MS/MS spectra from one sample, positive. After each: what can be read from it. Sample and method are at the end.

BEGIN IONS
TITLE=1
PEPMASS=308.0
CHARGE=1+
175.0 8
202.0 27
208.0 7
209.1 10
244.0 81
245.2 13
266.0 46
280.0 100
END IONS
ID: Reads as inorganic or metal-containing ion. A better scan would help confirm this. (p = 0.78). tR 4.0 min. Energy setting: 35.

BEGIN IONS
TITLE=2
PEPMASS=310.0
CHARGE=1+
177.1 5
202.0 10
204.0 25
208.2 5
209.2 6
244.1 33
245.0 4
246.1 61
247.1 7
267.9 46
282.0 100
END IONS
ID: Reads as inorganic or metal-containing ion. A better scan would help confirm this. (p = 0.78). tR 4.0 min. Energy setting: 35.

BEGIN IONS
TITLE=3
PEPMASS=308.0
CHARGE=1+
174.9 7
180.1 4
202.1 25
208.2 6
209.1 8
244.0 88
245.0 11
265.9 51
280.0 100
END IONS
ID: Reads as inorganic or metal-containing ion. A better scan would help confirm this. (p = 0.78). tR 4.0 min. Energy setting: 35.

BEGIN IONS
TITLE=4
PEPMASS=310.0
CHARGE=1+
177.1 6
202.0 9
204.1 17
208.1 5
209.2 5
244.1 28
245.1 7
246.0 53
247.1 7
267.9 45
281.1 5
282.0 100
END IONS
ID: Reads as inorganic or metal-containing ion. A better scan would help confirm this. (p = 0.78). tR 4.0 min. Energy setting: 35.

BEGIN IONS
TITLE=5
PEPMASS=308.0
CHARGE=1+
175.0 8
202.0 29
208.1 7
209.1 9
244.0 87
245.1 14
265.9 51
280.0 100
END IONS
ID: Reads as inorganic or metal-containing ion. A better scan would help confirm this. (p = 0.78). tR 4.0 min. Energy setting: 35.

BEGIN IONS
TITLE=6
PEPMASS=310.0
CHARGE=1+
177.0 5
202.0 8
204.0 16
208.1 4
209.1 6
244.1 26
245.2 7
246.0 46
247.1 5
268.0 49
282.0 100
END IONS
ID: Reads as inorganic or metal-containing ion. A better scan would help confirm this. (p = 0.78). tR 4.0 min. Energy setting: 35.

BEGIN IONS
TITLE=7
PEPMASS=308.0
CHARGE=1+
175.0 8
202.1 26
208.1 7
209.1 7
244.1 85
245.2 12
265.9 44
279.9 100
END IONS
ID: Reads as inorganic or metal-containing ion. A better scan would help confirm this. (p = 0.78). tR 4.1 min. Energy setting: 35.

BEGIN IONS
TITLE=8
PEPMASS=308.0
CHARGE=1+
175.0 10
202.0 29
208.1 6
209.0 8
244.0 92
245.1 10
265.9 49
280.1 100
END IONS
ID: Reads as inorganic or metal-containing ion. A better scan would help confirm this. (p = 0.78). tR 4.1 min. Energy setting: 35.

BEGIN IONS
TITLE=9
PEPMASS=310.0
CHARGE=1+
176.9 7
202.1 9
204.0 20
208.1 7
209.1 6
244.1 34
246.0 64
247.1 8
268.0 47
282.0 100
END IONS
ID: Reads as inorganic or metal-containing ion. A better scan would help confirm this. (p = 0.78). tR 4.1 min. Energy setting: 35.

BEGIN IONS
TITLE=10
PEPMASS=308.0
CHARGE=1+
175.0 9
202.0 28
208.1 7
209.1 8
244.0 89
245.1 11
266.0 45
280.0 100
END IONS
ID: Reads as inorganic or metal-containing ion. A better scan would help confirm this. (p = 0.78). tR 4.1 min. Energy setting: 35.

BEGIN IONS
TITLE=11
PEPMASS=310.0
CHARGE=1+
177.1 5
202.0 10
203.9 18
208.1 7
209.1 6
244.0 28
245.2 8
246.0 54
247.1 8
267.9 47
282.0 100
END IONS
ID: Reads as inorganic or metal-containing ion. A better scan would help confirm this. (p = 0.78). tR 4.1 min. Energy setting: 35.

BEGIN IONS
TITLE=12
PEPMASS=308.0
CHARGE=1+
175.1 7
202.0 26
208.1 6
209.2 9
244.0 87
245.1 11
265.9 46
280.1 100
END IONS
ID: Reads as inorganic or metal-containing ion. A better scan would help confirm this. (p = 0.78). tR 4.1 min. Energy setting: 35.

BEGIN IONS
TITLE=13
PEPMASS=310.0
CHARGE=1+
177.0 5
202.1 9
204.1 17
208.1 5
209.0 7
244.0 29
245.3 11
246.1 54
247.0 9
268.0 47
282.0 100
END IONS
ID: Reads as inorganic or metal-containing ion. A better scan would help confirm this. (p = 0.78). tR 4.1 min. Energy setting: 35.

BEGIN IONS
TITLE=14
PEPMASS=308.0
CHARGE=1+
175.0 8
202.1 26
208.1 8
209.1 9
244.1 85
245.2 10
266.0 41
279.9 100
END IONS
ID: Reads as inorganic or metal-containing ion. A better scan would help confirm this. (p = 0.78). tR 4.2 min. Energy setting: 35.

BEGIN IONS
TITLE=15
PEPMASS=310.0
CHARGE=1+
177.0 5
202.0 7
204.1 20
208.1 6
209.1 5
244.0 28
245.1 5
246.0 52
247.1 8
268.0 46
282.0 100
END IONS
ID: Reads as inorganic or metal-containing ion. A better scan would help confirm this. (p = 0.78). tR 4.2 min. Energy setting: 35.

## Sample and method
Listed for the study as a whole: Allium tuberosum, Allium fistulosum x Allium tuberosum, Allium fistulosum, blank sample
Mass spectrometer: LTQ-FT (Thermo Fisher Scientific)
Run details: tissue: leaf; organism: Allium fistulosum x Allium tuberosum; cultivar: Nakamidori
Project: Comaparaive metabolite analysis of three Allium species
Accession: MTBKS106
